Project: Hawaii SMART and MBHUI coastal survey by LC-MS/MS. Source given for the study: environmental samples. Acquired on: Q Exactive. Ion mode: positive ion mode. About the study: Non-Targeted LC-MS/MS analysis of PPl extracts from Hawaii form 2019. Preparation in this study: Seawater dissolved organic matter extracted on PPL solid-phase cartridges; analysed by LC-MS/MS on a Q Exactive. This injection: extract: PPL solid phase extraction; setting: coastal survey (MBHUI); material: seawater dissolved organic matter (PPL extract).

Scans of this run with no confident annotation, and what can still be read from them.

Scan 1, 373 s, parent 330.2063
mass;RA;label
330.207;999;C20H28NO3+ (precursor)
135.081;244;C9H11O+ loss of C11H17NO2
102.092;242;C5H12NO+
84.081;109;C5H10N+
267.138;81;C18H19O2+ loss of C2H9NO
295.153;33;
107.050;30;C7H7O+
184.960;27;
277.144;21;
146.060;19;C9H8NO+ loss of C11H20O2
249.149;17;C15H21O3+ loss of C5H7N
109.102;15;C8H13+
107.086;13;C8H11+
312.124;13;
313.163;13;
99.044;13;C5H7O2+
312.163;12;
101.060;11;C5H9O2+
284.132;11;
241.123;11;C16H17O2+ loss of C4H11NO
95.049;11;C6H7O+
121.102;11;C9H13+
149.097;10;C10H13O+ loss of C10H15NO2
178.123;10;C11H16NO+ loss of C9H12O2
105.070;10;
147.080;9;
109.065;9;
131.086;9;
119.086;9;
172.134;9;
175.112;9;
259.134;9;
231.137;9;
256.136;9;
123.081;9;
83.050;9;
What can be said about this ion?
[M+H]+ of C20H27NO3; a weak lead is CN(C)CC(O)COc1ccc(C(C)(C)c2ccc(O)cc2)cc1 or something close to it. Class: Benzene and substituted derivatives.
Structure candidates for C20H27NO3 [M+H]+, most likely first: CN(C)CC(O)COc1ccc(C(C)(C)c2ccc(O)cc2)cc1: 0.35; CCNCC(O)COc1ccc(C(C)(C)c2ccc(O)cc2)cc1 (in silico): 0.07; none of these: 0.58

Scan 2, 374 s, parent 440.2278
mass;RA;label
405.200;999;
405.144;795;
387.182;703;C22H27O6+ loss of 2 H2O + NH3
359.186;673;C21H27O5+ loss of CH7NO3
423.156;559;
359.148;553;
341.175;549;C21H25O4+ loss of CH9NO4
377.156;531;
387.137;369;
369.169;369;
423.204;347;
341.137;301;
313.180;295;C20H25O3+ loss of C2H9NO5
377.197;266;C21H29O6+ loss of CH5NO2
345.171;265;C20H25O5+ loss of C2H9NO3
299.164;249;C19H23O3+ loss of C3H11NO5
285.148;248;
161.096;241;C11H13O+
107.086;241;C8H11+
331.154;240;C19H23O5+ loss of C3H11NO3
313.143;235;
281.153;232;
119.086;228;C9H11+
135.080;220;C9H11O+
323.164;220;C21H23O3+ loss of CH11NO5
317.139;209;
345.132;206;
440.227;203;C22H34NO8+ (precursor)
123.081;201;C8H11O+
171.117;199;C13H15+
267.138;196;
331.191;194;C20H27O4+ loss of C2H7NO4
215.107;191;C14H15O2+
327.159;190;C20H23O4+ loss of C2H11NO4
255.138;189;
145.101;186;C11H13+
What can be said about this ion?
Likely formula C22H30O8 ([M+NH4]+, ion C22H34NO8+).

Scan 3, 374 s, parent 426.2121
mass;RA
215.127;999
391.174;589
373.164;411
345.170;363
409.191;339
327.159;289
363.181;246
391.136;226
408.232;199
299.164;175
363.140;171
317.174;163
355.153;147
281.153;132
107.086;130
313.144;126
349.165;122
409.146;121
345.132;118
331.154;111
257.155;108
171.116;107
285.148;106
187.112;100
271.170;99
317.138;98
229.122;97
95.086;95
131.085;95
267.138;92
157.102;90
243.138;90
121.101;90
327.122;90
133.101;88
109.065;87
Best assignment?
Likely formula C21H28O8 ([M+NH4]+, ion C21H32NO8+).

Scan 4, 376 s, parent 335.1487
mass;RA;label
335.149;999;C18H23O6+ (precursor)
271.133;603;C17H19O3+ loss of CH2O2 + H2O
317.139;600;C18H21O5+ loss of H2O
317.175;536;
289.144;484;C17H21O4+ loss of CH2O2
229.123;392;C15H17O2+ loss of C3H6O4
243.138;390;C16H19O2+ loss of C2H4O4
171.117;388;C13H15+ loss of C5H8O6
299.165;385;
271.170;381;
107.086;374;C8H11+
159.117;373;C12H15+ loss of C6H8O6
157.101;357;C12H13+ loss of C6H10O6
187.112;335;C13H15O+ loss of C5H8O5
257.116;321;
275.129;312;C16H19O4+ loss of C2H4O2
173.096;310;C12H13O+ loss of C6H10O5
299.128;300;C18H19O4+ loss of 2 H2O
145.101;300;C11H13+ loss of C7H10O6
105.070;297;C8H9+
119.086;295;C9H11+
215.106;294;C14H15O2+ loss of C4H8O4
201.127;288;
225.128;288;C16H17O+ loss of C2H6O5
183.117;279;C14H15+ loss of C4H8O6
95.086;277;C7H11+
161.096;276;C11H13O+ loss of C7H10O5
189.091;268;C12H13O2+ loss of C6H10O4
135.080;262;C9H11O+
185.132;260;C14H17+ loss of C4H6O6
121.101;255;C9H13+
109.065;254;C7H9O+
131.086;243;C10H11+
151.075;243;C9H11O2+ loss of C9H12O4
257.153;241;
197.133;236;C15H17+ loss of C3H6O6
Which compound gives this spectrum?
Likely formula C18H22O6 ([M+H]+, ion C18H23O6+).

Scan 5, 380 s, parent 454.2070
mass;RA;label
419.164;999;
373.164;647;
401.154;565;
391.175;542;C21H27O7+ loss of CH5NO2
437.179;496;
355.155;345;C21H23O5+ loss of CH9NO4
419.211;307;
345.170;304;C20H25O5+ loss of C2H7NO4
355.189;278;
359.150;262;C20H23O6+ loss of C2H9NO3
373.202;255;
401.198;243;
454.202;242;
327.159;231;C20H23O4+ loss of C2H9NO5
105.070;224;C8H9+
436.197;218;C22H30NO8+ loss of H2O
313.144;217;C19H21O4+ loss of C3H11NO5
107.086;216;C8H11+
217.123;213;C14H17O2+
377.159;211;C20H25O7+ loss of C2H7NO2
269.154;197;C18H21O2+ loss of C4H11NO7
383.148;191;
93.071;188;C7H9+
135.081;186;C9H11O+
267.138;183;
121.101;182;C9H13+
313.181;177;C20H25O3+ loss of C2H7NO6
109.065;173;C7H9O+
405.155;172;C21H25O8+ loss of CH7NO
241.122;172;
173.097;169;C12H13O+
81.070;168;C6H9+
299.165;168;C19H23O3+ loss of C3H9NO6
183.117;162;C14H15+
337.180;159;
187.112;154;C13H15O+
Annotation?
Composition C22H32NO9+; not identified further.

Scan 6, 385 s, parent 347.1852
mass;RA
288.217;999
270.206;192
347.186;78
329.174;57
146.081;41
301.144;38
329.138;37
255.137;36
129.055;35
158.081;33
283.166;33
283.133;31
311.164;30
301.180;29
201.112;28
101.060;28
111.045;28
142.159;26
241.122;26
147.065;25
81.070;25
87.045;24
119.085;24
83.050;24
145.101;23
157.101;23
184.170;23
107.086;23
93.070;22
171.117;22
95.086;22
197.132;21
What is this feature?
Composition C20H27O5+; not identified further. Some main peaks are unassigned, so the spectrum may be mixed.

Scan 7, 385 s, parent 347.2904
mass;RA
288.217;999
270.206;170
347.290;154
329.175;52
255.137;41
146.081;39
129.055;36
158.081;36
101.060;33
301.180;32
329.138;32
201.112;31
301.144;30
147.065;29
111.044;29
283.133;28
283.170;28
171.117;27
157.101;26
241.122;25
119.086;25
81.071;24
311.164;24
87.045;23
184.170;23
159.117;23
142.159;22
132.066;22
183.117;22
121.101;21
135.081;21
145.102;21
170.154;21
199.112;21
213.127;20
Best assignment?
Losses from the precursor: C3H9N to 288.217. Tentative formulas, best first: C18H39N2O4+ 0.62. Under C18H39N2O4+: main product ions: 288.217 C15H30NO4+, 270.206 C15H28NO3+.

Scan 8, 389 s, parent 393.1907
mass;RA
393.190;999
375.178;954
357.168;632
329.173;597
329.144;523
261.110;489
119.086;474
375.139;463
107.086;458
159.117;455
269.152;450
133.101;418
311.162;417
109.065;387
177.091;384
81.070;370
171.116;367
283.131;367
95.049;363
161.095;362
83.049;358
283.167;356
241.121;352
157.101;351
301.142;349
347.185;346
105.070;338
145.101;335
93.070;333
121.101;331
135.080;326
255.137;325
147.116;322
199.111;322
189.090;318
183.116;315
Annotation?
Composition C21H29O7+; not identified further. This scan alone may not settle the call.

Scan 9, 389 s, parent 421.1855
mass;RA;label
421.186;999;C22H29O8+ (precursor)
403.173;417;
357.170;313;C21H25O5+ loss of CH2O2 + H2O
119.086;267;C9H11+
385.161;250;
107.086;245;C8H11+
157.101;238;C12H13+
105.070;210;C8H9+
121.102;209;C9H13+
109.065;198;C7H9O+
339.158;196;
133.102;193;C10H13+
83.050;186;C5H7O+
189.091;184;C12H13O2+
297.149;182;C19H21O3+ loss of C3H8O5
121.065;182;C8H9O+
187.112;181;C13H15O+
175.112;175;C12H15O+
123.081;168;C8H11O+
283.133;168;C18H19O3+ loss of C4H10O5
269.155;168;C18H21O2+ loss of C4H8O6
209.133;165;C16H17+
95.086;164;C7H11+
183.118;163;C14H15+
215.107;162;C14H15O2+
95.050;160;C6H7O+
311.164;157;
343.154;151;C20H23O5+ loss of C2H6O3
243.139;150;C16H19O2+ loss of C6H10O6
357.207;150;
404.177;147;
145.101;146;C11H13+
93.071;145;C7H9+
159.081;144;C11H11O+
149.096;143;C10H13O+
151.076;142;C9H11O2+
Identity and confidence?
Likely formula C22H28O8 ([M+H]+, ion C22H29O8+).

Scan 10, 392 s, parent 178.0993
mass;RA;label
105.034;999;
178.099;140;C8H17ClNO+ (precursor)
97.102;114;C7H13+ loss of CH4ClNO
83.086;75;C6H11+ loss of C2H6ClNO
125.096;51;
100.076;36;
95.050;35;
What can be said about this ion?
[M+H]+ of C8H16ClNO; best candidate, uncertain: 8-chlorooctanamide, NC(=O)CCCCCCCCl.
Structure candidates for C8H16ClNO [M+H]+, most likely first: 8-chlorooctanamide, NC(=O)CCCCCCCCl: 0.57; none of these: 0.43

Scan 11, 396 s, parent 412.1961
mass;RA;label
377.159;999;
395.168;647;
331.154;631;C19H23O5+ loss of CH7NO3
349.165;568;C19H25O6+ loss of CH5NO2
359.149;493;
313.143;311;
303.159;276;C18H23O4+ loss of C2H7NO4
359.186;273;
377.198;267;
285.149;266;C18H21O3+ loss of C2H9NO5
331.191;263;
317.139;223;C18H21O5+ loss of C2H9NO3
119.085;223;C9H11+
335.150;212;C18H23O6+ loss of C2H7NO2
271.133;208;C17H19O3+ loss of C3H11NO5
121.102;195;C9H13+
289.144;195;C17H21O4+ loss of C3H9NO4
341.175;193;
313.180;192;
243.137;190;
95.086;182;C7H11+
257.154;175;C17H21O2+ loss of C3H9NO6
187.113;170;C13H15O+
159.117;166;C12H15+
287.165;164;C18H23O3+ loss of C2H7NO5
299.128;164;C18H19O4+ loss of C2H11NO4
171.117;161;C13H15+
133.101;160;C10H13+
105.070;158;C8H9+
345.133;156;
173.097;154;C12H13O+
157.101;151;C12H13+
203.107;147;C13H15O2+
95.050;145;C6H7O+
341.138;142;
225.128;142;C16H17O+ loss of C4H13NO7
Which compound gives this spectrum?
Likely formula C20H26O8 ([M+NH4]+, ion C20H30NO8+).

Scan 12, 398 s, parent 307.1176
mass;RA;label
217.050;999;C12H9O4+ loss of C4H10O2
289.107;435;C16H17O5+ loss of H2O
307.117;171;C16H19O6+ (precursor)
289.143;99;
243.138;92;
161.096;85;C11H13O+ loss of C5H6O5
261.148;81;
151.075;76;C9H11O2+ loss of C7H8O4
289.179;70;
271.133;63;
109.102;60;C8H13+ loss of C8H6O6
145.101;56;C11H13+ loss of C5H6O6
201.127;51;C14H17O+ loss of C2H2O5
159.117;50;C12H15+ loss of C4H4O6
107.086;49;C8H11+
109.065;46;C7H9O+ loss of C9H10O5
229.122;46;
187.112;45;C13H15O+ loss of C3H4O5
247.132;45;
173.132;44;C13H17+ loss of C3H2O6
119.086;43;C9H11+ loss of C7H8O6
171.117;42;C13H15+ loss of C3H4O6
271.168;42;
133.101;41;C10H13+ loss of C6H6O6
93.070;41;C7H9+
95.086;41;C7H11+
83.050;38;
131.086;38;
149.096;37;
157.101;37;
215.143;37;
197.132;36;
123.081;35;
173.097;35;
191.107;35;
147.080;35;
Annotation?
Ion formula probably C16H19O6+. This spectrum alone may not be enough to confirm it.

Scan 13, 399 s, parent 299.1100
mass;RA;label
299.110;999;C12H20NaO7+ (precursor)
211.058;67;C8H12NaO5+ loss of C4H8O2
197.132;59;
211.149;55;
95.086;53;C7H11+
133.101;53;C10H13+ loss of C2H7NaO7
119.086;51;C9H11+ loss of C3H9NaO7
105.070;50;C8H9+ loss of C4H11NaO7
107.086;49;C8H11+ loss of C4H9NaO7
157.101;48;C12H13+ loss of H7NaO7
93.070;47;C7H9+
123.081;47;C8H11O+ loss of C4H9NaO6
183.117;45;
81.070;42;C6H9+
253.195;41;
271.078;41;
131.086;40;C10H11+ loss of C2H9NaO7
199.112;40;
145.101;37;C11H13+ loss of CH7NaO7
253.121;37;
143.086;37;C11H11+ loss of CH9NaO7
239.143;37;
121.101;36;C9H13+ loss of C3H7NaO7
203.106;36;
109.101;35;C8H13+ loss of C4H7NaO7
195.117;35;
175.112;35;
83.050;35;C5H7O+
147.080;34;C10H11O+ loss of C2H9NaO6
159.117;33;
149.096;33;C10H13O+ loss of C2H7NaO6
211.112;32;
155.085;32;C12H11+ loss of H9NaO7
281.189;32;
171.117;31;
209.132;31;
Best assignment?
[M+Na]+ of C12H20O7; a weak lead is Triethyl citrate, CCOC(=O)CC(O)(CC(=O)OCC)C(=O)OCC or something close to it. This scan alone may not settle the call.
Structure candidates for C12H20O7 [M+Na]+, most likely first: Triethyl citrate, CCOC(=O)CC(O)(CC(=O)OCC)C(=O)OCC: 0.30; none of these: 0.70

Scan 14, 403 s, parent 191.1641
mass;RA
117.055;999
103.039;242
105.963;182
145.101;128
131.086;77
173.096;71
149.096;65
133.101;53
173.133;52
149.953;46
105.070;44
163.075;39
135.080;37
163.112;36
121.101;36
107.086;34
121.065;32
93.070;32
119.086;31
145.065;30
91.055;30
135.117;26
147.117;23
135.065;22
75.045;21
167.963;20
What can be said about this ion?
Ion formula probably C10H23O3+. This spectrum alone may not be enough to confirm it. Some main peaks are unassigned, so the spectrum may be mixed.

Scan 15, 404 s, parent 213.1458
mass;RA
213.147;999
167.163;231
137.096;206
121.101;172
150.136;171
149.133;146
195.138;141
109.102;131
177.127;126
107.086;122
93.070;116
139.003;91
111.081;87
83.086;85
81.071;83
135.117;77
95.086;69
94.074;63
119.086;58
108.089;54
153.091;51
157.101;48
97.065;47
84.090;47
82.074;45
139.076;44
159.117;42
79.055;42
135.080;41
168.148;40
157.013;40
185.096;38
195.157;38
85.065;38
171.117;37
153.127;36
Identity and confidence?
Small ions: 137.096 C9H13O+.

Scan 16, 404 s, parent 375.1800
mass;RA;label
375.180;999;C21H27O6+ (precursor)
357.169;419;
329.176;335;C20H25O4+ loss of CH2O2
311.165;315;C20H23O3+ loss of CH2O2 + H2O
339.159;216;C21H23O4+ loss of 2 H2O
105.070;210;C8H9+
297.149;207;C19H21O3+ loss of C2H6O3
283.169;201;C19H23O2+ loss of C2H4O4
157.100;198;
183.117;196;C14H15+ loss of C7H12O6
145.101;194;C11H13+
357.208;193;
135.081;183;C9H11O+
269.153;181;C18H21O2+ loss of C3H6O4
107.086;181;C8H11+
209.133;176;C16H17+ loss of C5H10O6
133.101;175;C10H13+
237.128;169;C17H17O+ loss of C4H10O5
293.154;167;C20H21O2+ loss of CH6O4
119.086;165;C9H11+
95.086;164;C7H11+
81.071;158;C6H9+
227.107;154;C15H15O2+ loss of C6H12O4
197.133;151;C15H17+ loss of C6H10O6
161.096;149;C11H13O+
121.102;148;C9H13+
171.117;147;C13H15+
173.097;146;C12H13O+
147.081;146;C10H11O+
131.086;144;C10H11+
315.159;144;C19H23O4+ loss of C2H4O2
159.081;142;C11H11O+
169.102;140;C13H13+
357.132;137;
95.050;137;C6H7O+
251.144;136;C18H19O+ loss of C3H8O5
Best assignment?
Composition C21H27O6+; not identified further.
